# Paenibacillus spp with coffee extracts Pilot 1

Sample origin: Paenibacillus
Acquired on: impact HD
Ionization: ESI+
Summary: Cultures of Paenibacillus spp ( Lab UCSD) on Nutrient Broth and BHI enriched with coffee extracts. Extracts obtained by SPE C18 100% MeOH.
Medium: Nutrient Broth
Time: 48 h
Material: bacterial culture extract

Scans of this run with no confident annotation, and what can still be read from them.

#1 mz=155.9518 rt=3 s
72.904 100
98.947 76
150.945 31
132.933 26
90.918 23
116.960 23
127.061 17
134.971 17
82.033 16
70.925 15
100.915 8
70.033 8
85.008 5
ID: Likely inorganic or metal-containing ion.

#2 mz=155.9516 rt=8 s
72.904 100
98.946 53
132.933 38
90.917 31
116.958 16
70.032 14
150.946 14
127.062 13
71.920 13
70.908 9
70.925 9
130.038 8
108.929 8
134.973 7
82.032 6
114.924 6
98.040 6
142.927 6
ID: Likely inorganic or metal-containing ion.

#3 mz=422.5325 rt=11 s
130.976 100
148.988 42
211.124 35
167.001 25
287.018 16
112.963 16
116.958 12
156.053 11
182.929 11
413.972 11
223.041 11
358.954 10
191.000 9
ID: Likely inorganic or metal-containing ion.

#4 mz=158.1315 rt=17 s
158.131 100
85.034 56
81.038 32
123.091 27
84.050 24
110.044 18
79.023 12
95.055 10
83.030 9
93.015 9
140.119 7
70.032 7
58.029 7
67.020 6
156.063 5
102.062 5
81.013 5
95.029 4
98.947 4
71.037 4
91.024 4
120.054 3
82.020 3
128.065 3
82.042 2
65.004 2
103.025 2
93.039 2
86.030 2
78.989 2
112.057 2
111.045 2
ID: Fragments with one fitting formula: 58.029 C2H4NO+.

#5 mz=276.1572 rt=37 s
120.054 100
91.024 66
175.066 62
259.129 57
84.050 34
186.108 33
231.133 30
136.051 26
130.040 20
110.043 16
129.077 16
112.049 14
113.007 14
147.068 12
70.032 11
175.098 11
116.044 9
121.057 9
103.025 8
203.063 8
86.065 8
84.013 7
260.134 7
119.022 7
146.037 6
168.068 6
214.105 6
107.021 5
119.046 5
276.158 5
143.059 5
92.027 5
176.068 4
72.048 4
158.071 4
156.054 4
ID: Losses from the precursor: NH3 to 259.129.

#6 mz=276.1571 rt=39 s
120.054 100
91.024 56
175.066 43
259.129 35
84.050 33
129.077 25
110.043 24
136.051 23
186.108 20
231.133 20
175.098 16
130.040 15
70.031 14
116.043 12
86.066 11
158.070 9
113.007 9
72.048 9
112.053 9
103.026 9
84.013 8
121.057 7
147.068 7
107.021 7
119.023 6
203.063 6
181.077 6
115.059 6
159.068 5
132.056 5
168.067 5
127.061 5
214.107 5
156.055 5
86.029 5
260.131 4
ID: Losses from the precursor: NH3 to 259.129.

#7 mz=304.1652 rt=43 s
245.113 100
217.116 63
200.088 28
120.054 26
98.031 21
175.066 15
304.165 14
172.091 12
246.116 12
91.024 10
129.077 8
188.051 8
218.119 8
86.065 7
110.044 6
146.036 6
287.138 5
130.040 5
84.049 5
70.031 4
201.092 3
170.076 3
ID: Probably not a sample metabolite as such: magnesium adduct ion, MgC14H29O3Cl+.

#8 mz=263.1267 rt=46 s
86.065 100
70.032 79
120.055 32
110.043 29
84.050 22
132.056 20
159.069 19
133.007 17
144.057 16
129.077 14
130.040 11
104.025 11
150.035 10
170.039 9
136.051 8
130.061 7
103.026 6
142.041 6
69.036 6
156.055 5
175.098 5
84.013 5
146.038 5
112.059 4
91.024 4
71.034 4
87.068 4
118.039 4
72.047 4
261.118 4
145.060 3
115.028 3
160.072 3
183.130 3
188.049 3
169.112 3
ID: Fragments with one fitting formula: 156.055 C9H6N3+, 130.040 C7H4N3+.

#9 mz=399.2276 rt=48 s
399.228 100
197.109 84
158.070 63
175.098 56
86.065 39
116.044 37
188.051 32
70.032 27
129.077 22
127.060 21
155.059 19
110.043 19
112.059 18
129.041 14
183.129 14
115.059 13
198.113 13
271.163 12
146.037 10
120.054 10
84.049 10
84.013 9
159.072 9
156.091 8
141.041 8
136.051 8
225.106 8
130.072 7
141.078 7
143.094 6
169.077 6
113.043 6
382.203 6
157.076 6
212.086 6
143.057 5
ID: Fragments with one fitting formula: 157.076 C10H9N2+.

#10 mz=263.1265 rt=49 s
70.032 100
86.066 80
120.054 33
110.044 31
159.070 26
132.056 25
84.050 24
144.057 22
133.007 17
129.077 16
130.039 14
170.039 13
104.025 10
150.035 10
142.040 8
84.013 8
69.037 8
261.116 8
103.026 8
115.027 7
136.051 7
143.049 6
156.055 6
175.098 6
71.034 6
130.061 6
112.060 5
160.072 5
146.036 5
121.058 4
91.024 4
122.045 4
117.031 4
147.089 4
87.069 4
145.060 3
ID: Fragments with one fitting formula: 132.056 C7H6N3+, 130.039 C7H4N3+.

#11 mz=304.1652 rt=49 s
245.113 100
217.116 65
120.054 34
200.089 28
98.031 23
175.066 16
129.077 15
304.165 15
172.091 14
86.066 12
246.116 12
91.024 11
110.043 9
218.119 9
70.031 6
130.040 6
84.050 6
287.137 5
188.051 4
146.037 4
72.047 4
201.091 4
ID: Probably not a sample metabolite as such: magnesium adduct ion, MgC14H29O3Cl+.

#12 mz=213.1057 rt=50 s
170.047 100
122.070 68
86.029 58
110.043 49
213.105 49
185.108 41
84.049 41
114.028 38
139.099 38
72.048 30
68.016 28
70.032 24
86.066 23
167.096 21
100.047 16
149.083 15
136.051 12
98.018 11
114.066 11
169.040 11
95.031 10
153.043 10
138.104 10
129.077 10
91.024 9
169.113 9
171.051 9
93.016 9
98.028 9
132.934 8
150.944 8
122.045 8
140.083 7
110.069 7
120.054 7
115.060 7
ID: Fragments with one fitting formula: 114.066 C4H8N3O+.

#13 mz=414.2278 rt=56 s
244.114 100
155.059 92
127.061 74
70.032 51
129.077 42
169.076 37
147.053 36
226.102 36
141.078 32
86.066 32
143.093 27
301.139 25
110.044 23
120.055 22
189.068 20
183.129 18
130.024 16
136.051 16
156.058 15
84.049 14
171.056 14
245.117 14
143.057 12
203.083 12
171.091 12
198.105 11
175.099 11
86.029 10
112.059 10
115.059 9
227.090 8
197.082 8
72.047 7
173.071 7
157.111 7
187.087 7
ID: Fragments with one fitting formula: 171.091 C11H11N2+.

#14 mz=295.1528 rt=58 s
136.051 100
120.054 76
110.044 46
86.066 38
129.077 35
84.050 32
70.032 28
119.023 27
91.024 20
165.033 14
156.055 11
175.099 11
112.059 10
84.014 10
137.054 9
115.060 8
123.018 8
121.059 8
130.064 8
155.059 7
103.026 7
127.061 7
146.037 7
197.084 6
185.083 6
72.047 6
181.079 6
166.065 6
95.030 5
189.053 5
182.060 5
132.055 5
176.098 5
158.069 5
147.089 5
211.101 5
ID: Fragments with one fitting formula: 156.055 C9H6N3+, 132.055 C7H6N3+.

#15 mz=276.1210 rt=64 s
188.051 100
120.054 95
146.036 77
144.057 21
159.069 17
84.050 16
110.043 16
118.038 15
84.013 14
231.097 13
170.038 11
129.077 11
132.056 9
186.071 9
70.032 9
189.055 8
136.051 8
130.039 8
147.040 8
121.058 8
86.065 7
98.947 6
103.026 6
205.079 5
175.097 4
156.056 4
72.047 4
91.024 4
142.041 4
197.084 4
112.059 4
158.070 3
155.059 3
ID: Fragments with one fitting formula: 132.056 C7H6N3+, 130.039 C7H4N3+.

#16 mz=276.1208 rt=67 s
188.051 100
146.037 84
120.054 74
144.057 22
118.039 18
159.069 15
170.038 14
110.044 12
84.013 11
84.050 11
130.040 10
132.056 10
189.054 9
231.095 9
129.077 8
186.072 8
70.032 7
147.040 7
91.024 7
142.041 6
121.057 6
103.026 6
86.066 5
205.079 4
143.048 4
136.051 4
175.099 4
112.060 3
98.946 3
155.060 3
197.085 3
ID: Fragments with one fitting formula: 132.056 C7H6N3+, 130.040 C7H4N3+.
